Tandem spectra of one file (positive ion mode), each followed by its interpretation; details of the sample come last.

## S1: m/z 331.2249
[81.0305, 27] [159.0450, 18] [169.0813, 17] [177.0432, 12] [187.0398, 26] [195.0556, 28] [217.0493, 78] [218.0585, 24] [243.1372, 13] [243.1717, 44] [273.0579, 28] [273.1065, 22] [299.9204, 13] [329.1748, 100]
Best ion formula, uncertain: C19H32NaO3+. A better scan would help confirm this. Some main peaks are unassigned, so the spectrum may be mixed. RT = 7.5 min

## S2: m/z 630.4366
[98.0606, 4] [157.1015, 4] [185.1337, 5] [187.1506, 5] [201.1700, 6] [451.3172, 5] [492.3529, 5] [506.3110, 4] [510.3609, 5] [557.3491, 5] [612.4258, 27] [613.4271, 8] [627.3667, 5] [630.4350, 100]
Best ion formula, uncertain: C37H60NO7+. This ion alone may not settle the call. Confidence 0.66. RT = 7.3 min.
Fragment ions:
  630.4350 C37H60NO7+ precursor
  612.4258 C37H58NO6+ (H2O lost)
  557.3491 C33H49O7+ (C4H11N lost)
  510.3609 C32H48NO4+
  506.3110 C28H44NO7+
  185.1337 C14H17+
  157.1015 C12H13+
  98.0606 C5H8NO+

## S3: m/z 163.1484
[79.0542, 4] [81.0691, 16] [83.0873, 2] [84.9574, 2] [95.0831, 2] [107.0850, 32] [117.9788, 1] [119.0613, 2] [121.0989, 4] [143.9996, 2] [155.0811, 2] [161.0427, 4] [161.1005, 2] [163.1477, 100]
Ion formula C12H19+; adduct and structure open. A better scan would help confirm this. Confidence 0.98. RT = 7.4 min.
Fragment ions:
  163.1477 C12H19+ precursor
  107.0850 C8H11+ (C4H8 lost)
  81.0691 C6H9+ (C6H10 lost)
  79.0542 C6H7+ (C6H12 lost)

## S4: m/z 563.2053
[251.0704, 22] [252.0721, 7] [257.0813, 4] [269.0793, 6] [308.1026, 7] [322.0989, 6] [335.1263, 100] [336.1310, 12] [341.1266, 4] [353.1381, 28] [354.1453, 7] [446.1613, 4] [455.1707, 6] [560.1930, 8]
Likely formula C33H32O7 ([M+Na]+, ion C33H32NaO7+). Confidence 0.81. RT = 7.0 min

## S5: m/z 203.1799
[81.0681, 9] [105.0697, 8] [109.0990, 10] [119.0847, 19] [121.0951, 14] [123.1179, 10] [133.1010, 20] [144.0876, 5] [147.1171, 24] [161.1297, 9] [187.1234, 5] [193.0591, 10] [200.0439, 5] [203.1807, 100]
Ion formula C15H23+; adduct and structure open. RT = 7.5 min

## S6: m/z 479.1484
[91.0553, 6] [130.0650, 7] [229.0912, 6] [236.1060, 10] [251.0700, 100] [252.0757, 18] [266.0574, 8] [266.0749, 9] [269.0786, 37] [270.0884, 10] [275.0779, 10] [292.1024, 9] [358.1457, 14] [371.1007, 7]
Ion formula C28H24NaO6+; adduct and structure open. A better scan would help confirm this. Confidence 0.94. RT = 7.1 min.
Fragment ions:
  269.0786 C14H14NaO4+
  91.0553 C7H7+

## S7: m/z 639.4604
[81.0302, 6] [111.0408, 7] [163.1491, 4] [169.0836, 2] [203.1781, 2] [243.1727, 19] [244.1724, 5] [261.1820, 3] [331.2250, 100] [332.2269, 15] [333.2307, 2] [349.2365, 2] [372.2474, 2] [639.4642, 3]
Best ion formula, uncertain: C38H64NaO6+. Confidence 0.51. RT = 7.4 min.
Fragment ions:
  639.4642 C38H64NaO6+ precursor
  243.1727 C15H24NaO+
  111.0408 C4H8NaO2+
  81.0302 C3H6NaO+

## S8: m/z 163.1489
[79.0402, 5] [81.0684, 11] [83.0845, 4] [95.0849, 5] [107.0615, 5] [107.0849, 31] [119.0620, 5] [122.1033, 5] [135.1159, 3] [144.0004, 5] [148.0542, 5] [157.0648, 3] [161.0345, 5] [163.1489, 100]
Best ion formula, uncertain: C12H19+. RT = 7.1 min

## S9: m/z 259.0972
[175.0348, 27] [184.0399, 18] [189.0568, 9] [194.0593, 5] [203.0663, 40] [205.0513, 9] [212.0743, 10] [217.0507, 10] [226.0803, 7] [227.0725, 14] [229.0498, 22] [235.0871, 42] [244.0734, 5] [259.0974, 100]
Likely formula C15H14O4 ([M+H]+, ion C15H15O4+). RT = 7.1 min

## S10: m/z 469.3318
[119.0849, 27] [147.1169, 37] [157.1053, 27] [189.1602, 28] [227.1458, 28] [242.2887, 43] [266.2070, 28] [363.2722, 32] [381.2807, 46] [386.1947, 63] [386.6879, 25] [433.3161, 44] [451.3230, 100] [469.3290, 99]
Ion formula C30H45O4+; adduct and structure open. Some main peaks are unassigned, so the spectrum may be mixed. RT = 7.4 min

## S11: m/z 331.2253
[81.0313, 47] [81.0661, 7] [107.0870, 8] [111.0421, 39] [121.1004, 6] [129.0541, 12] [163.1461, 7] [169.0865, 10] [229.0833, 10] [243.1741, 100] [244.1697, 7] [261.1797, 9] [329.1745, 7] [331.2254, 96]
Best ion formula, uncertain: C19H32NaO3+. Likely class: Prenol lipids. Confidence 0.71. RT = 7.4 min.
Fragment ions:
  331.2254 C19H32NaO3+ precursor
  169.0865 C9H13O3+
  129.0541 C6H9O3+
  111.0421 C4H8NaO2+
  107.0870 C8H11+
  81.0313 C3H6NaO+
Candidates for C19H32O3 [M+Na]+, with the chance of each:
  0.22 CC1=CC2C(CC1OC(=O)C(C)C)C(C)CCC2C(C)(C)O
  0.78 other

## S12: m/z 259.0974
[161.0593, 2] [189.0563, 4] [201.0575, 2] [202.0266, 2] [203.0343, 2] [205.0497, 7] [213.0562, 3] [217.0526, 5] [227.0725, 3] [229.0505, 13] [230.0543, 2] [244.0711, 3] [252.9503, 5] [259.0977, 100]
Likely formula C15H14O4 ([M+H]+, ion C15H15O4+). Confidence 0.87. RT = 7.5 min.
Fragment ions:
  259.0977 C15H15O4+ precursor
  229.0505 C13H9O4+ (C2H6 lost)
  227.0725 C14H11O3+ (CH4O lost)
  213.0562 C13H9O3+ (C2H6O lost)
  205.0497 C11H9O4+ (C4H6 lost)
  203.0343 C11H7O4+ (C4H8 lost)
  189.0563 C11H9O3+ (C4H6O lost)
  161.0593 C10H9O2+ (C5H6O2 lost)
Candidates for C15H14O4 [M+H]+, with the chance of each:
  0.24 Xanthoxyletin, COc1c2c(cc3oc(=O)ccc13)OC(C)(C)C=C2
  0.07 5-Methoxyseselin, COc1cc2c(c3oc(=O)ccc13)C=CC(C)(C)O2
  0.69 other

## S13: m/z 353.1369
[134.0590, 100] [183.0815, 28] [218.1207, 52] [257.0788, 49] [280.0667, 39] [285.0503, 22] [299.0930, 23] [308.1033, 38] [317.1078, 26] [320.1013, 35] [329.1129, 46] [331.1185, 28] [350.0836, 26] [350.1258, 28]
Best ion formula, uncertain: C21H21O5+. A better scan would help confirm this. Some main peaks are unassigned, so the spectrum may be mixed. RT = 7.1 min

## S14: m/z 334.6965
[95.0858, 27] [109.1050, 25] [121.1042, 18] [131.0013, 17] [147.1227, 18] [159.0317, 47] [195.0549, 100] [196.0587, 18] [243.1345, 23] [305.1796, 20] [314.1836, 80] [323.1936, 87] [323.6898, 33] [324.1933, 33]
By mass alone: 95.0858 C7H11+. RT = 7.4 min

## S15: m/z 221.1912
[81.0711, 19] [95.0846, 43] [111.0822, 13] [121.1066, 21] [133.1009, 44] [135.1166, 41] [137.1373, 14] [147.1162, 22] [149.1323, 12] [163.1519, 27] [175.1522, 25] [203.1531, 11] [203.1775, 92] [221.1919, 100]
Ion formula C15H25O+; adduct and structure open. RT = 7.4 min

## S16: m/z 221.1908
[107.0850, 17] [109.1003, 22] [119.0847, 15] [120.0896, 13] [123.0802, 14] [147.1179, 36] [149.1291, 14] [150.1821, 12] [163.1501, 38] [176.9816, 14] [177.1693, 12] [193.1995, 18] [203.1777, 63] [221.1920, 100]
Ion formula C15H25O+; adduct and structure open. RT = 7.5 min

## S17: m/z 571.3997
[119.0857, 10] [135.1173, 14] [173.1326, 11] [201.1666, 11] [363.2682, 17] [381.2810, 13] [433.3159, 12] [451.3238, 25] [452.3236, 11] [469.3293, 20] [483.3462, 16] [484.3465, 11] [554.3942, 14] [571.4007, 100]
Best ion formula, uncertain: C35H55O6+. A better scan would help confirm this. Confidence 0.82. RT = 7.3 min.
Fragment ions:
  571.4007 C35H55O6+ precursor
  483.3462 C31H47O4+ (C4H8O2 lost)
  469.3293 C30H45O4+
  451.3238 C30H43O3+
  381.2810 C26H37O2+
  363.2682 C26H35O+
  173.1326 C13H17+
  135.1173 C10H15+
  119.0857 C9H11+
Candidates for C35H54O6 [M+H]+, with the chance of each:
  0.10 CCC(C)C(=O)OC1CC(C)(C)CC2C3=CCC4C56CCC(O)(OC5)C(C)(C)C6CCC4(C)C3(C)CCC12C(=O)O
  0.03 CCC(C)C(=O)OCC1(C)C2CCC3(C)C(CC=C4C5CC(C)(C)CCC5(C(=O)O)CCC43C)C23CCC1(O)OC3
  0.87 other

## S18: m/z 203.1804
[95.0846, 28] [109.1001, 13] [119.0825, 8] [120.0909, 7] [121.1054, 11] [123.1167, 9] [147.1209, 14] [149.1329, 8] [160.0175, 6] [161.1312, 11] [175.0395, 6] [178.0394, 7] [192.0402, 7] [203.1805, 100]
Ion formula C15H23+; adduct and structure open. RT = 7.5 min

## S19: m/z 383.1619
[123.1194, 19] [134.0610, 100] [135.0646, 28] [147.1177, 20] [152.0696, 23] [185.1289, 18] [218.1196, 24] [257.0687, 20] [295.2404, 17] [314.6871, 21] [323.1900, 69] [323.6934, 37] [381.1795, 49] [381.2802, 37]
Best ion formula, uncertain: C21H23N2O5+. A better scan would help confirm this. Some main peaks are unassigned, so the spectrum may be mixed. RT = 7.3 min

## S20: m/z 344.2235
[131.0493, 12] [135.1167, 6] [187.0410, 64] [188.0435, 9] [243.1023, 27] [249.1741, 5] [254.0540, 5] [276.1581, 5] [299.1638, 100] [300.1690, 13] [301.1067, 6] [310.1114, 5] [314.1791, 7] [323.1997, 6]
Best ion formula, uncertain: C21H30NO3+. A better scan would help confirm this. Confidence 0.68. RT = 7.3 min.
Fragment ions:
  299.1638 C19H23O3+ (C2H7N lost)
  276.1581 C16H22NO3+ (C5H8 lost)
  243.1023 C15H15O3+
  187.0410 C11H7O3+
  135.1167 C10H15+
  131.0493 C9H7O+

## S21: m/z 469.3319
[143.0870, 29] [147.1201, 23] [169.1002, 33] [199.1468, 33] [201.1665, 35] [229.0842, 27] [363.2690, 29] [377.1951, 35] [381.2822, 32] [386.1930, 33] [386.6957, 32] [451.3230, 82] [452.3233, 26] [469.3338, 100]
Ion formula C30H45O4+; adduct and structure open. RT = 7.3 min

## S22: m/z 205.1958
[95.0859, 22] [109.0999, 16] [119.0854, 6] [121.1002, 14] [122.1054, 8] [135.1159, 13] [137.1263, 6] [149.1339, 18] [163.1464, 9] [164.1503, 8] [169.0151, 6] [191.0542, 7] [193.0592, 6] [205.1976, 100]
Losses from the precursor: C4H8 to 149.1339. By mass alone: 149.1339 C11H17+, 95.0859 C7H11+. RT = 7.1 min

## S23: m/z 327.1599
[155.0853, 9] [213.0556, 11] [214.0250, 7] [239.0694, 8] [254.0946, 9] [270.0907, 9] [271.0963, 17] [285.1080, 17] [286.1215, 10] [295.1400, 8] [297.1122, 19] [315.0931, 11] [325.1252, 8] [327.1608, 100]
Best ion formula, uncertain: C20H23O4+. RT = 7.2 min

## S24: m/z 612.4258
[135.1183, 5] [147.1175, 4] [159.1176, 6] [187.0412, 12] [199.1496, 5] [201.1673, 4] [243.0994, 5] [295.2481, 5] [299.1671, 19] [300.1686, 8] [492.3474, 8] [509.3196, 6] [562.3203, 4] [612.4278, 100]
Best ion formula, uncertain: C37H58NO6+. Confidence 0.60. RT = 7.2 min.
Fragment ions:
  612.4278 C37H58NO6+ precursor
  492.3474 C32H46NO3+
  199.1496 C15H19+
  159.1176 C12H15+
  147.1175 C11H15+
  135.1183 C10H15+

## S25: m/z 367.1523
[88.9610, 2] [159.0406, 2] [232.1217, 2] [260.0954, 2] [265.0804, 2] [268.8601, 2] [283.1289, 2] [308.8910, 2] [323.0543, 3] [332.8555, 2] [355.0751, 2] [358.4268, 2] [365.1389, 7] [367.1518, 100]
Best ion formula, uncertain: C20H24NaO5+. A better scan would help confirm this. RT = 7.2 min

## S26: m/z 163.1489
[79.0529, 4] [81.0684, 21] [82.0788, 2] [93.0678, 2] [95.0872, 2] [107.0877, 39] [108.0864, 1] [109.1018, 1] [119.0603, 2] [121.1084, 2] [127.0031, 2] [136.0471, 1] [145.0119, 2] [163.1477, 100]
Ion formula C12H19+; adduct and structure open. A better scan would help confirm this. RT = 7.4 min

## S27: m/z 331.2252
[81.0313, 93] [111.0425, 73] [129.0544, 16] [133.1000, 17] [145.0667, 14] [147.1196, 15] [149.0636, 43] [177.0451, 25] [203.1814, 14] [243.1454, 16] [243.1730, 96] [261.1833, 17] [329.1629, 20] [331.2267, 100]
Best ion formula, uncertain: C19H32NaO3+. A better scan would help confirm this. Confidence 0.69. RT = 7.4 min.
Fragment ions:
  331.2267 C19H32NaO3+ precursor
  203.1814 C15H23+
  129.0544 C6H9O3+
  111.0425 C4H8NaO2+
  81.0313 C3H6NaO+
Candidates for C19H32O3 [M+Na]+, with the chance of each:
  0.14 CC1=CC2C(CC1OC(=O)C(C)C)C(C)CCC2C(C)(C)O
  0.86 other

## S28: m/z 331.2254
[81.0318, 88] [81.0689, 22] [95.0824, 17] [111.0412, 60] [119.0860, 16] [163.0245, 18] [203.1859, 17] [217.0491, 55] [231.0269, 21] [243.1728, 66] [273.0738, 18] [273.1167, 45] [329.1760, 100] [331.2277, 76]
Best ion formula, uncertain: C19H32NaO3+. A better scan would help confirm this. Some main peaks are unassigned, so the spectrum may be mixed. RT = 7.5 min

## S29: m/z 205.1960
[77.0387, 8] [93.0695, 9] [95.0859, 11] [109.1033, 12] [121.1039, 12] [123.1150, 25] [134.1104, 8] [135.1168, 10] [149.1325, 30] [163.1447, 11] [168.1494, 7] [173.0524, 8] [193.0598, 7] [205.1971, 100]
Ion formula C15H25+; adduct and structure open. RT = 7.1 min

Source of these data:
Species: Citrus sinensis
Acquired on: maXis 4G
Preparation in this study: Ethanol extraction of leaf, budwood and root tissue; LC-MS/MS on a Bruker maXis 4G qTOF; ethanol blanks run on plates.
Sample: genotype: rootstock Swingle; strain: Hamlin scion; material: Roots; extract: ethanol; setting: orchard grove; disease rating: 1
Dataset: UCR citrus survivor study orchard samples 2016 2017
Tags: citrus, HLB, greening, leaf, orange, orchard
